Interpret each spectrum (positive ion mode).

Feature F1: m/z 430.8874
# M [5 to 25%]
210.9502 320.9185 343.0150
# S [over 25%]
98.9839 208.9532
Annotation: Likely inorganic or metal-containing ion. Estimated probability 0.80. Elutes at 0.2 min.

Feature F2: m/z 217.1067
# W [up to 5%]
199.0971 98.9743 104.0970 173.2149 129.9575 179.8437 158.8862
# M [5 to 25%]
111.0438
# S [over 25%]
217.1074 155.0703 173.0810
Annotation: Best ion formula, uncertain: C10H17O5+. This spectrum alone may not be enough to confirm it. Estimated probability 0.79. Elutes at 0.3 min.
Fragment ions: 217.1074 C10H17O5+ (precursor); 199.0971 C10H15O4+ (loss of H2O); 173.0810 C8H13O4+ (loss of C2H4O); 155.0703 C8H11O3+ (loss of C2H6O2); 111.0438 C6H7O2+
Possible structures (probability): 0.10 bis(2-hydroxyethyl) hexanedioate, O=C(CCCCC(=O)OCCO)OCCO as [M+H-H2O]+; 0.10 Lactone G (AA-DEG), O=C1CCCCC(=O)OCCOCCO1 as [M+H]+; 0.07 6-[2-(2-hydroxyethoxy)ethoxy]-6-oxohexanoic acid, O=C(O)CCCCC(=O)OCCOCCO as [M+H-H2O]+; 0.73 something else

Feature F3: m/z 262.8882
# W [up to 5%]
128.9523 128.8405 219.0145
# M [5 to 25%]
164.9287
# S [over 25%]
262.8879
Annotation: Likely inorganic or metal-containing ion. Estimated probability 0.65. Elutes at 0.5 min.

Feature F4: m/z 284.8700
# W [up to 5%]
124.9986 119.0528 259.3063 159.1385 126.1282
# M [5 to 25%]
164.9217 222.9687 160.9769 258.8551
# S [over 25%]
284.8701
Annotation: Likely inorganic or metal-containing ion. Estimated probability 0.80. Elutes at 0.5 min.

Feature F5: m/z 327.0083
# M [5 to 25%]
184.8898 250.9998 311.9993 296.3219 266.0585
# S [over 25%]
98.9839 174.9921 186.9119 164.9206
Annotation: Best ion formula, uncertain: C9H19Cl3O4P+. Class: Organic phosphoric acids and derivatives. Estimated probability 0.57. Elutes at 0.5 min.
Possible structures for C9H18Cl3O4P [M+H]+ (probability): 0.20 Tris(1-chloro-2-propyl)phosphate, CC(CCl)OP(=O)(OC(C)CCl)OC(C)CCl; 0.80 something else

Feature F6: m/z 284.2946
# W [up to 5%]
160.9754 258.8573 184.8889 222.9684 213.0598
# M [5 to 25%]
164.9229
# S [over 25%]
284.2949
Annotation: Best ion formula, uncertain: C18H38NO+. A better scan would help confirm this. Elutes at 0.6 min.

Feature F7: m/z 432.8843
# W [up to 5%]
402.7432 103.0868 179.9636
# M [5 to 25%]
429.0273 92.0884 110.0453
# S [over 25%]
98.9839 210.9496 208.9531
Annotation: Likely inorganic or metal-containing ion. Estimated probability 0.80. Elutes at 0.6 min.

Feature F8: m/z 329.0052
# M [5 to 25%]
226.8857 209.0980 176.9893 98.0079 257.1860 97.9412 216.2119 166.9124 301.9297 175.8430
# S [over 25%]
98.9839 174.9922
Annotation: Likely inorganic or metal-containing ion. Estimated probability 0.80. Elutes at 0.7 min.

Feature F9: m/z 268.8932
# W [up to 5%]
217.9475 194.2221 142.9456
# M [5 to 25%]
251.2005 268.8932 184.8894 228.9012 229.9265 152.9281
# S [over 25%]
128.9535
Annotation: Likely inorganic or metal-containing ion. Estimated probability 0.80. Elutes at 1.3 min.

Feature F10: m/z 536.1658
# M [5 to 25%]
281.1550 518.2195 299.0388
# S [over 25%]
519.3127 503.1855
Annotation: Likely siloxane background ion. A better scan would help confirm this. Estimated probability 0.93. Elutes at 1.5 min.

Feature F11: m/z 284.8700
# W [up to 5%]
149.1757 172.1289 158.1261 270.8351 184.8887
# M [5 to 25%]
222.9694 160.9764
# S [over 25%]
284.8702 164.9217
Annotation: Likely inorganic or metal-containing ion. Estimated probability 0.65. Elutes at 1.5 min.

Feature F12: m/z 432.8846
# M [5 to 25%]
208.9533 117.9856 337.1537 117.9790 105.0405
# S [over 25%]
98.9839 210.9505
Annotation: Likely inorganic or metal-containing ion. Estimated probability 0.80. Elutes at 1.6 min.

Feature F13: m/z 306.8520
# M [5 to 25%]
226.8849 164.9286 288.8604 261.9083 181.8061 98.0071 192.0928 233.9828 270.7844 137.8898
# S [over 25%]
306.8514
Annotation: Likely inorganic or metal-containing ion. A better scan would help confirm this. Estimated probability 0.78. Elutes at 1.7 min.

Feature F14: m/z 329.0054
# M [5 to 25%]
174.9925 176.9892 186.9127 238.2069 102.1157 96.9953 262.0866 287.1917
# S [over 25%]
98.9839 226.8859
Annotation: Likely inorganic or metal-containing ion. Estimated probability 0.80. Elutes at 1.7 min.

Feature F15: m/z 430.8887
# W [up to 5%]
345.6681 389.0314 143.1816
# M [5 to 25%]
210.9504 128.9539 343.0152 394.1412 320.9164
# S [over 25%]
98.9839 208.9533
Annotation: Likely inorganic or metal-containing ion. Estimated probability 0.80. Elutes at 2.3 min.

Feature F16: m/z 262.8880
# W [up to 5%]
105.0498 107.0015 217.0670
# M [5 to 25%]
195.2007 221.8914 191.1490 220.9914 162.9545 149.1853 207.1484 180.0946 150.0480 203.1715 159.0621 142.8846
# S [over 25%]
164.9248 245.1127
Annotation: Likely inorganic or metal-containing ion. A better scan would help confirm this. Estimated probability 0.78. Elutes at 2.5 min.

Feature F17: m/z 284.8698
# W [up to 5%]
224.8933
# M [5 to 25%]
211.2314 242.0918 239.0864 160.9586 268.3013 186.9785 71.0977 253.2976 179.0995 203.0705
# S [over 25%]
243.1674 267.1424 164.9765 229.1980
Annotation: Likely inorganic or metal-containing ion. A better scan would help confirm this. Estimated probability 0.78. Elutes at 2.6 min.

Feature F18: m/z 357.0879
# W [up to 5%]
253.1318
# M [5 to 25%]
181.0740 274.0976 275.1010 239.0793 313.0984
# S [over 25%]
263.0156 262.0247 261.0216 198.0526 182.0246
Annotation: The ion is C16H18N2NaO4S+. Elutes at 2.7 min.

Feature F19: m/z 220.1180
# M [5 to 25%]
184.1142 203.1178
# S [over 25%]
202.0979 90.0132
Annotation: The ion is C9H18NO5+. A better scan would help confirm this. Some main peaks are unassigned, so the spectrum may be mixed. Elutes at 2.8 min.

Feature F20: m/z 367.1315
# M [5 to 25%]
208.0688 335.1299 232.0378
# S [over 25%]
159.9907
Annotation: The ion is C17H23N2O5S+. A better scan would help confirm this. Some main peaks are unassigned, so the spectrum may be mixed. Elutes at 2.8 min.

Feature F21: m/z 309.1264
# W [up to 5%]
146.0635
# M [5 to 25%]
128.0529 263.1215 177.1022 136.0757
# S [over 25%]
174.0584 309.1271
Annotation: Likely benzylpenilloic acid, CC1(C)SC(CNC(=O)Cc2ccccc2)NC1C(=O)O (C15H20N2O3S, [M+H]+). Class: Carboxylic acids and derivatives. Estimated probability 0.78. Elutes at 2.8 min.
Fragment ions: 309.1271 C15H21N2O3S+ (precursor); 263.1215 C14H19N2OS+ (loss of CH2O2); 177.1022 C10H13N2O+; 174.0584 C7H12NO2S+ (piece *CC1NC(C(=O)O)C(C)(C)S1); 146.0635 C6H12NOS+; 136.0757 C8H10NO+ (piece *NC(=O)Cc1ccccc1); 128.0529 C6H10NS+
Possible structures for C15H20N2O3S [M+H]+ (probability): 0.78 benzylpenilloic acid, CC1(C)SC(CNC(=O)Cc2ccccc2)NC1C(=O)O; 0.22 something else

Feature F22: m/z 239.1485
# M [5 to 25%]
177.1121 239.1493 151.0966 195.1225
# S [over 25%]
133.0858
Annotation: Tentatively pentaethylene glycol, OCCOCCOCCOCCOCCO (C10H22O6, [M+H]+). Class: Organooxygen compounds. Estimated probability 0.68. Elutes at 2.9 min.
Fragment ions: 239.1493 C10H23O6+ (precursor); 195.1225 C8H19O5+ (loss of C2H4O); 177.1121 C8H17O4+ (loss of C2H6O2); 151.0966 C6H15O4+ (loss of C4H8O2); 133.0858 C6H13O3+
Possible structures for C10H22O6 [M+H]+ (probability): 0.68 pentaethylene glycol, OCCOCCOCCOCCOCCO; 0.32 something else

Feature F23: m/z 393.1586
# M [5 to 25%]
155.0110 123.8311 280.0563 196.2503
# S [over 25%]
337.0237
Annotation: Best ion formula, uncertain: C18H25N4O4S+. Another ion of the same compound would help confirm this. Elutes at 2.9 min.

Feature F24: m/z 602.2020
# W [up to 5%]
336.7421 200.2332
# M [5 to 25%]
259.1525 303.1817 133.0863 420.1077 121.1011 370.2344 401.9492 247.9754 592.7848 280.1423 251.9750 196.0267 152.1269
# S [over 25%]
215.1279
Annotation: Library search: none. No confident formula. Small ions: 133.0863 C6H13O3+, 121.1011 C9H13+. Elutes at 3.0 min.

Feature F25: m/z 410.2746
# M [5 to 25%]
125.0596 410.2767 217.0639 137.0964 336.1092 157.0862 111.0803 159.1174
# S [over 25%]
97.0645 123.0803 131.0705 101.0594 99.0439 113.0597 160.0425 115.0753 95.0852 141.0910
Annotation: Ion C19H40NO8+, likely [M+NH4]+ of C19H36O8; structure open. Estimated probability 0.88. Elutes at 3.1 min.
Fragment ions: 410.2767 C19H40NO8+ (precursor); 159.1174 C12H15+; 157.0862 C8H13O3+; 141.0910 C8H13O2+; 137.0964 C9H13O+; 131.0705 C6H11O3+; 125.0596 C7H9O2+; 123.0803 C8H11O+; 115.0753 C6H11O2+; 113.0597 C6H9O2+; 111.0803 C7H11O+; 101.0594 C5H9O2+; 99.0439 C5H7O2+; 97.0645 C6H9O+; 95.0852 C7H11+

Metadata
Sample origin: Homo sapiens
Acquired on: LTQ Orbitrap Velos
Material: Calu-3 2B4 cells
Method: lipidomics, positive mode
Treatment: MERS-CoV delta4b mutant infection
Time: 0 hours
Project: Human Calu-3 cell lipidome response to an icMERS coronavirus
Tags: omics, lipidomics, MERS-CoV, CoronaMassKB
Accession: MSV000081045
